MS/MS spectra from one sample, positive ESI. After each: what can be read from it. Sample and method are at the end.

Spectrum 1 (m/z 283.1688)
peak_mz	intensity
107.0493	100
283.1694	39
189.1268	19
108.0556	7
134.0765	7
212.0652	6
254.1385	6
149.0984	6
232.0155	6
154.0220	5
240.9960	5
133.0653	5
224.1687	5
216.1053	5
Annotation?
The ion is C19H23O2+. A better scan would help confirm this. Estimated probability 0.92. It comes off at 251 s.
Fragment ions: 107.0493 = C7H7O+; 133.0653 = C9H9O+; 189.1268 = C13H17O+; 283.1694 = C19H23O2+ precursor

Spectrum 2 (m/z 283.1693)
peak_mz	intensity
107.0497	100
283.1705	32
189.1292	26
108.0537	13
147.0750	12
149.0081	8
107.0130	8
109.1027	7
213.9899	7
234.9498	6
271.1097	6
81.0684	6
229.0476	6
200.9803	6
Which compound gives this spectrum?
Likely formula C19H22O2 ([M+H]+, ion C19H23O2+). Estimated probability 0.74. It comes off at 252 s.
Fragment ions: 107.0497 = C7H7O+; 283.1705 = C19H23O2+ precursor

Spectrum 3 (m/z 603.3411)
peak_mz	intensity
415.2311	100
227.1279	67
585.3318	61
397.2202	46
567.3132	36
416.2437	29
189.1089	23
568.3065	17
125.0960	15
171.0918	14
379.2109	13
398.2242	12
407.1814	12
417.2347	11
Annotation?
Best ion formula, uncertain: C31H47N4O8+. A better scan would help confirm this. Estimated probability 0.69. It comes off at 305 s.
Fragment ions: 125.0960 = C8H13O+; 171.0918 = C11H11N2+; 397.2202 = C21H33O7+; 407.1814 = C20H27N2O7+; 415.2311 = C21H35O8+; 416.2437 = C24H34NO5+

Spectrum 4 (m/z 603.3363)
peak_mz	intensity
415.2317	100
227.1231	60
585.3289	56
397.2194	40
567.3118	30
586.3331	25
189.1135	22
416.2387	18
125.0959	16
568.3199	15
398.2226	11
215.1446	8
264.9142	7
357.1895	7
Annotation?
Best ion formula, uncertain: C30H51O12+. This ion alone may not settle the call. It comes off at 305 s.

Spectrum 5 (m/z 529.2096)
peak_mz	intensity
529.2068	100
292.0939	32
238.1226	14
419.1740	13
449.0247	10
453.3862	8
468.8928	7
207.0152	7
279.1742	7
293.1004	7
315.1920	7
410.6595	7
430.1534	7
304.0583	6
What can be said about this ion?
Best structure, with high confidence: Asperphenamate, O=C(NC(COC(=O)C(Cc1ccccc1)NC(=O)c1ccccc1)Cc1ccccc1)c1ccccc1 (C32H30N2O4, [M+Na]+). It comes off at 338 s.

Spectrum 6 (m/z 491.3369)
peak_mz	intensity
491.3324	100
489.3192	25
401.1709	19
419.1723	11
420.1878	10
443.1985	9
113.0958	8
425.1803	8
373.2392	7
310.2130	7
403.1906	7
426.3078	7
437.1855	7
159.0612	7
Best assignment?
Fragments with one fitting formula: 113.0958 C7H13O+. No confident formula. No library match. It comes off at 353 s.

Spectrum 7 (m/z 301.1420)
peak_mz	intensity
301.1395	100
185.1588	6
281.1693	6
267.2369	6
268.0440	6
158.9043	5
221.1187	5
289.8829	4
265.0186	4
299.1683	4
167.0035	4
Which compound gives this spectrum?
Best ion formula, uncertain: C16H22NaO4+. A better scan would help confirm this. It comes off at 364 s.

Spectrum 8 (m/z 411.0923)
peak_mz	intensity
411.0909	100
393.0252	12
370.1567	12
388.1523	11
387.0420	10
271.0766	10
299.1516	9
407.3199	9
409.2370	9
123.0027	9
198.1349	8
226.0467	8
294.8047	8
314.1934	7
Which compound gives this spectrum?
Best ion formula, uncertain: C20H15F3N2NaO3+. This ion alone may not settle the call. It comes off at 366 s.

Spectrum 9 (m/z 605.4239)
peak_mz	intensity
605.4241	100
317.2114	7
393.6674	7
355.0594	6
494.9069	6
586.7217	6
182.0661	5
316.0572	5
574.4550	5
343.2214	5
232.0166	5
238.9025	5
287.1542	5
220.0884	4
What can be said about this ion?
Best ion formula, uncertain: C30H62NaO10+. A better scan would help confirm this. It comes off at 379 s.

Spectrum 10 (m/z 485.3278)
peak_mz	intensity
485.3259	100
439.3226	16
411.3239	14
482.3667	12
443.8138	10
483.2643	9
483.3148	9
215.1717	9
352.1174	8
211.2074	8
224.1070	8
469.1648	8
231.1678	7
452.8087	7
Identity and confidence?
The ion is C30H45O5+. A better scan would help confirm this. It comes off at 395 s.

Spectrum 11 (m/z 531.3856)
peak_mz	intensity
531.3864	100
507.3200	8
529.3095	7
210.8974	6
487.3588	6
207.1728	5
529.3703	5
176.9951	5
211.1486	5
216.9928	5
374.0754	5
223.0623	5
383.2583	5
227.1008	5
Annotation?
Best ion formula, uncertain: C27H56NaO8+. A better scan would help confirm this. It comes off at 399 s.

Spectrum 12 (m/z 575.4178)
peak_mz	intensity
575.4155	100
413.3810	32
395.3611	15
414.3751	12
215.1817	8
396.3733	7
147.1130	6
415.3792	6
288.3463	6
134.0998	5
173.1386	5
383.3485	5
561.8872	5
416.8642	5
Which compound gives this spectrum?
Fragments with one fitting formula: 173.1386 C7H17N4O+. No confident formula. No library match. It comes off at 401 s.

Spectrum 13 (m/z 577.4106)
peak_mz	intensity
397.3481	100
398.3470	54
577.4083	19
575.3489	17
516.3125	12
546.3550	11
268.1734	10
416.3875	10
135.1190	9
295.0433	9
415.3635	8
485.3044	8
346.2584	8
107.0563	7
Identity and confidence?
Best ion formula, uncertain: C34H57O7+. A better scan would help confirm this. It comes off at 409 s.

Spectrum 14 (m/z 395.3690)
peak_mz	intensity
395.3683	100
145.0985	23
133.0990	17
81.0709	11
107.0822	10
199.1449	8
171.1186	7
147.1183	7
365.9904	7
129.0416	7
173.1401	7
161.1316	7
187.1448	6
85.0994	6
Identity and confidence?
The ion is C29H47+. A better scan would help confirm this. It comes off at 414 s.

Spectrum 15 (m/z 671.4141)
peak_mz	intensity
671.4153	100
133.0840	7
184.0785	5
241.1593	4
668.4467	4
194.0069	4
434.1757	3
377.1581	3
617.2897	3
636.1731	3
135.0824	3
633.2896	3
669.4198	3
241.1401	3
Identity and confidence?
Best ion formula, uncertain: C37H60NaO9+. A better scan would help confirm this. It comes off at 417 s.
